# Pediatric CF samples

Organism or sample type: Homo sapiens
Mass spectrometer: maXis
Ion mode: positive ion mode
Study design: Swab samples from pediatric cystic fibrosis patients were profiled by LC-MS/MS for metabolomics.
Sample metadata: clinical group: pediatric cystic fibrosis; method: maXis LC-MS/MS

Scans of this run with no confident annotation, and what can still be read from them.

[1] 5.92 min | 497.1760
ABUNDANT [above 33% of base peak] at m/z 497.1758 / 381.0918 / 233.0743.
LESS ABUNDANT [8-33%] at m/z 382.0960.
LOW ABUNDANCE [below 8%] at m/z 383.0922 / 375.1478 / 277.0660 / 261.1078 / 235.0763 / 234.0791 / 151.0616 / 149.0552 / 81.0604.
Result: Ion formula probably C25H30NaO9+. A better scan would help confirm this.

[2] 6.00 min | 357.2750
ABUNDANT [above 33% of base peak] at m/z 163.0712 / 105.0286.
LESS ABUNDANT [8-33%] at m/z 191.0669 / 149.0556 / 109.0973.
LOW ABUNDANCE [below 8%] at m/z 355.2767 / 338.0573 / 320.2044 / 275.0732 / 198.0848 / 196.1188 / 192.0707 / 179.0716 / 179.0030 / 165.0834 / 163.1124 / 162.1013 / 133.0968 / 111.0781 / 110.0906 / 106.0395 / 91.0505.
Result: Fragments with one fitting formula: 162.1013 C9H12N3+, 133.0968 C5H13N2O2+, 106.0395 C5H4N3+. Candidate ion formulas, none certain: C19H37N2O4+, score 0.09.

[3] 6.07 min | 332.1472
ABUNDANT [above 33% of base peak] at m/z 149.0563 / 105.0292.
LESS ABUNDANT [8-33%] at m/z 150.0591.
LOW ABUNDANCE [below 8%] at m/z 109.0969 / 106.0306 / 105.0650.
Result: Ion formula C18H22NO5+; adduct and structure open. A better scan would help confirm this. Much of the strong signal is not assigned to this ion.

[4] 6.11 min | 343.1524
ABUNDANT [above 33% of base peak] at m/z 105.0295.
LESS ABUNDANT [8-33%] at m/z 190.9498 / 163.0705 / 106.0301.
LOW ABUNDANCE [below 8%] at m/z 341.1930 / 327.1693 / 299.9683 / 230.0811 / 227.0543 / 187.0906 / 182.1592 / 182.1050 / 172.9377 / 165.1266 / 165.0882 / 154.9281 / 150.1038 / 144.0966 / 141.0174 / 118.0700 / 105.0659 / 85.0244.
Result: Ion formula C20H23O5+; adduct and structure open. Much of the strong signal is not assigned to this ion.

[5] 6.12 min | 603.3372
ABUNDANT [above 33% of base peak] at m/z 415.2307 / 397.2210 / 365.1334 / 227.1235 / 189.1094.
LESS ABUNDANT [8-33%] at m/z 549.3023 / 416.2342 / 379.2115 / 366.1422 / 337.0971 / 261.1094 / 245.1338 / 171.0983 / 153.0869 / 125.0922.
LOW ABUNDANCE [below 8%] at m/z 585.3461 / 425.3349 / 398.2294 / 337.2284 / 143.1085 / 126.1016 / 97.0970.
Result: Ion formula probably C30H51O12+. A better scan would help confirm this. Much of the strong signal is not assigned to this ion.

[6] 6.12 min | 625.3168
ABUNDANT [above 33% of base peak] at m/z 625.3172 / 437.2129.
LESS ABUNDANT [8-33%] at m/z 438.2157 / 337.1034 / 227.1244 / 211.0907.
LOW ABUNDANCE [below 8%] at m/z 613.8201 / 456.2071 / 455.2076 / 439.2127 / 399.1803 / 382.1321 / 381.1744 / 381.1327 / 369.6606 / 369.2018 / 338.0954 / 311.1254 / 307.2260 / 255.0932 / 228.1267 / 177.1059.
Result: Ion formula probably C30H50NaO12+.
Annotated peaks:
  227.1244: C10H20NaO4+
  307.2260: C19H31O3+
  369.2018: C21H30NaO4+
  381.1744: C16H29O10+
  437.2129: C21H34NaO8+
  439.2127: C17H36NaO11+
  455.2076: C17H36NaO12+
  625.3172: C30H50NaO12+ precursor

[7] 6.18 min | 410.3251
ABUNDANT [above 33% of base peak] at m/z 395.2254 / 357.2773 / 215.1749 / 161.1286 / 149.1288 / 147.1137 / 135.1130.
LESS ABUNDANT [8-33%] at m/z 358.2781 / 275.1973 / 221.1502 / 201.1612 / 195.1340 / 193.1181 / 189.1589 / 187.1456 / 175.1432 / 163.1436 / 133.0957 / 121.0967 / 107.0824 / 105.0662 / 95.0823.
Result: Ion formula C24H44NO4+; adduct and structure open. A better scan would help confirm this. Much of the strong signal is not assigned to this ion.

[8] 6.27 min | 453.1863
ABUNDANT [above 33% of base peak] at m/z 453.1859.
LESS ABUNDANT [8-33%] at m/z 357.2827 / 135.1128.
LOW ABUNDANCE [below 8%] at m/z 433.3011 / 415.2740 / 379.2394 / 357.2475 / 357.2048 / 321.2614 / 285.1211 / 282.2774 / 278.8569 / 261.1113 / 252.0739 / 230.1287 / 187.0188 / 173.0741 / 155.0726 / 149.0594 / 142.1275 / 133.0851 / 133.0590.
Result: Ion formula probably C24H30NaO7+. Another ion of the same compound would help confirm this.

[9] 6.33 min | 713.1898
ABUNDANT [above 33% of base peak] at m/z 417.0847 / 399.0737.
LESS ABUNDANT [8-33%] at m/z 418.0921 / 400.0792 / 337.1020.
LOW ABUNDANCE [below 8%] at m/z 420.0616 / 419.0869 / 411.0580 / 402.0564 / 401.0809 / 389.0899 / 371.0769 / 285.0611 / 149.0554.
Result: Candidate ion formulas, none certain: C23H41N2O21S+, score 0.43.

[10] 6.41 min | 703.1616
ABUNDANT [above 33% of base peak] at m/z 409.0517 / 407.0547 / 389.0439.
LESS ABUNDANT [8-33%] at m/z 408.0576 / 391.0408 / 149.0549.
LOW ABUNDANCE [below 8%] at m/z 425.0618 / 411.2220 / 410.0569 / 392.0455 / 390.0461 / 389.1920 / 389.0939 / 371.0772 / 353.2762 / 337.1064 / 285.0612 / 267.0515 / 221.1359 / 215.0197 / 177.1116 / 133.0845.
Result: Candidate ion formulas, none certain: C28H35N2O17S+, score 0.17.

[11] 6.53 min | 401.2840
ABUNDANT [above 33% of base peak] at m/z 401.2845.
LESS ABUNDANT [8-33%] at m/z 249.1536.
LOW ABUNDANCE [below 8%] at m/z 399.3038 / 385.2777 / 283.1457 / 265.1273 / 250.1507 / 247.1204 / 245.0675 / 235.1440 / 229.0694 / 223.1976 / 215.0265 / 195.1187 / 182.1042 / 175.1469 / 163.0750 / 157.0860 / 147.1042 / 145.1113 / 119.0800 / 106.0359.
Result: Fragments with one fitting formula: 157.0860 C8H13O3+.

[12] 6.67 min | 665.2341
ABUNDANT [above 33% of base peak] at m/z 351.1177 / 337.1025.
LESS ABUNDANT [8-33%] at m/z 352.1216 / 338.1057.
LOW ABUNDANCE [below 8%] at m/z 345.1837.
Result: Candidate ion formulas, none certain: C32H42O13P+, score 0.29; C37H38NaO10+, score 0.18.

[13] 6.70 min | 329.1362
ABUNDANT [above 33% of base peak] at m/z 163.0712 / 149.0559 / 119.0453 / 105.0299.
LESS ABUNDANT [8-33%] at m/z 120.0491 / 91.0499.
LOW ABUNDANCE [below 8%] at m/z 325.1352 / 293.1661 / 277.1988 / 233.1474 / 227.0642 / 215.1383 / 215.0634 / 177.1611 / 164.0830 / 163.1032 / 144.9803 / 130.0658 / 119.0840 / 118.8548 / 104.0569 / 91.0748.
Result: Ion formula C19H21O5+; adduct and structure open. A better scan would help confirm this. Much of the strong signal is not assigned to this ion.

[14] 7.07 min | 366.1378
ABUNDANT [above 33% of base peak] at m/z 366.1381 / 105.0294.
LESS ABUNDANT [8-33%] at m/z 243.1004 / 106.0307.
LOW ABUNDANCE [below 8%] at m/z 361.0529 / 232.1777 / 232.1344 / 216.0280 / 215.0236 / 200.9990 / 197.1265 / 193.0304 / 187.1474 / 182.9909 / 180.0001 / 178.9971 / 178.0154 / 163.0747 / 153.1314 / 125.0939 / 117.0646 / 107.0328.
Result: Ion formula probably C14H24NO10+. May be an in-source fragment.

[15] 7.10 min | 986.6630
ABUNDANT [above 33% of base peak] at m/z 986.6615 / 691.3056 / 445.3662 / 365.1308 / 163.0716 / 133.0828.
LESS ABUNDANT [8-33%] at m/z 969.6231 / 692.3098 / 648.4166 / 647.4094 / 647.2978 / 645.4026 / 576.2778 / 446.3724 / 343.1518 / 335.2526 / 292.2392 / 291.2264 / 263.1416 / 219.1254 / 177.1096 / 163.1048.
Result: Ion formula probably C49H96NO18+. A better scan would help confirm this.

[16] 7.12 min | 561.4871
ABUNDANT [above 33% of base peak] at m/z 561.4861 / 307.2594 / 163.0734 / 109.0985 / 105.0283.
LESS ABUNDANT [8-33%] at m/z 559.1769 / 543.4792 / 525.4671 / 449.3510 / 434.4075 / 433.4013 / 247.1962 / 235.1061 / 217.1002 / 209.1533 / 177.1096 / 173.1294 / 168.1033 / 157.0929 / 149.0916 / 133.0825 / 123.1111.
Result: Ion formula probably C36H65O4+. A better scan would help confirm this.

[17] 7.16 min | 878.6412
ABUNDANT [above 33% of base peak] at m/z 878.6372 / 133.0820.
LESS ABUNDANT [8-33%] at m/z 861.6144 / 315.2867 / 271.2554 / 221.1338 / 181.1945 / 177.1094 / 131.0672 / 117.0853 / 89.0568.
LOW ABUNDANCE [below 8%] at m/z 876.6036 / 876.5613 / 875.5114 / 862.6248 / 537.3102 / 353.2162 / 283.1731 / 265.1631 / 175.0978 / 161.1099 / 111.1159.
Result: Ion formula probably C43H92NO16+. A better scan would help confirm this.

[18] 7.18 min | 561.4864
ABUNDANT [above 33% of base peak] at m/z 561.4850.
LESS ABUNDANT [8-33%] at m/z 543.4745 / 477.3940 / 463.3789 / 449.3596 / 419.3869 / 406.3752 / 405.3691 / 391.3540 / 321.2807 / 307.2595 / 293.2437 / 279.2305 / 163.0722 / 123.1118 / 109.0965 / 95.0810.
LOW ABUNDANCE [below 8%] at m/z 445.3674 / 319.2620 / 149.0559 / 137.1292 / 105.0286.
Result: Ion formula probably C36H65O4+.

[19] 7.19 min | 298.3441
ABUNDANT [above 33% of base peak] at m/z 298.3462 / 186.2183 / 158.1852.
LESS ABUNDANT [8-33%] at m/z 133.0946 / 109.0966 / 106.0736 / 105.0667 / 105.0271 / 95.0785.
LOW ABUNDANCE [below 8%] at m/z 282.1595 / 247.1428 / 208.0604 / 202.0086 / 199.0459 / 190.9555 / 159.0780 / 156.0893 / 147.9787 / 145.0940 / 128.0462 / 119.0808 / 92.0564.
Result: Ion formula C20H44N+; adduct and structure open. A better scan would help confirm this. Much of the strong signal is not assigned to this ion.

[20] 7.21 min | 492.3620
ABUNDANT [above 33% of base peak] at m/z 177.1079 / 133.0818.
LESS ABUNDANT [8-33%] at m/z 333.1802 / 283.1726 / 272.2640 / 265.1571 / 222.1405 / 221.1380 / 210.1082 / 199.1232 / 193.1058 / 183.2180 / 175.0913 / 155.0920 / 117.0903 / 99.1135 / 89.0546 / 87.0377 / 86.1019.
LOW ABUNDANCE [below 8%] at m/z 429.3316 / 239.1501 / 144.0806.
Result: Fragments with one fitting formula: 155.0920 C6H11N4O+, 144.0806 C10H10N+.

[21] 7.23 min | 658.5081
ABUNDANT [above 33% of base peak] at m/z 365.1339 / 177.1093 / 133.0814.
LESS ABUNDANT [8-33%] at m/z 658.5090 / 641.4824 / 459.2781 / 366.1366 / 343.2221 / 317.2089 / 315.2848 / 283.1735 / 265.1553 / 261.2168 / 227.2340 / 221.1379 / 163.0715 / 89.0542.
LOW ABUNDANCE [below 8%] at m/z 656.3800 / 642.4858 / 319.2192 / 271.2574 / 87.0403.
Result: Ion C33H72NO11+, likely [M+NH4]+ of C33H68O11; structure open. Much of the strong signal is not assigned to this ion.

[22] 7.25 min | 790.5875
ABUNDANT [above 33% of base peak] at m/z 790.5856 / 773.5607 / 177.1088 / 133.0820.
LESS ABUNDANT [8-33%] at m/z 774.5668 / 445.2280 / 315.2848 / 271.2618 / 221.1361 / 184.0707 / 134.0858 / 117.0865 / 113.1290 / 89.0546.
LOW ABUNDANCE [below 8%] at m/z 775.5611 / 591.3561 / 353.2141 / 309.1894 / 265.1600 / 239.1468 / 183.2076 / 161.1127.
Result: Ion formula probably C39H84NO14+. A better scan would help confirm this. Much of the strong signal is not assigned to this ion.
